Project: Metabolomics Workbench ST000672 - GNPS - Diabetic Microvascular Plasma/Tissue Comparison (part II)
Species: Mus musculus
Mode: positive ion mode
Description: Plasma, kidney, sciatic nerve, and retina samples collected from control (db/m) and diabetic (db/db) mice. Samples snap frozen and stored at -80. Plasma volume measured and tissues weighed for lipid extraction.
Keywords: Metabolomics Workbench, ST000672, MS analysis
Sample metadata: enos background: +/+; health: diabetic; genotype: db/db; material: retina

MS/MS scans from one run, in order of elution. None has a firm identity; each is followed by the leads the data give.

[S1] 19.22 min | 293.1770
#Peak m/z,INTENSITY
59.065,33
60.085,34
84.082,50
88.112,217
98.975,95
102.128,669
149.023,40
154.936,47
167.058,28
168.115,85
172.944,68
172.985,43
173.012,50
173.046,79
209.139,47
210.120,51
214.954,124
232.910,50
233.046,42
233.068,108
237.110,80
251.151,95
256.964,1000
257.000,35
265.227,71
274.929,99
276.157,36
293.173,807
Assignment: Fragments with one fitting formula: 102.128 C6H16N+, 88.112 C5H14N+. No confident formula. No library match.

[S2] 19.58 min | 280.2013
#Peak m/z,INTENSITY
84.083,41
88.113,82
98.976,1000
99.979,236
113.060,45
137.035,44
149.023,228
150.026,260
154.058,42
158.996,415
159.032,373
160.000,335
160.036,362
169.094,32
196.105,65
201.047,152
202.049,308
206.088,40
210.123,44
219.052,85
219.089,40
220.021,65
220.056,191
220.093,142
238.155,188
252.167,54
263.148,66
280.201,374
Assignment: Losses from the precursor: C3H6 to 238.155. Fragments with one fitting formula: 88.113 C5H14N+. No confident formula. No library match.

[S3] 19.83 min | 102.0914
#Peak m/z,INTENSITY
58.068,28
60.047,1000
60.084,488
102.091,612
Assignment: Best ion formula, uncertain: C5H12NO+.
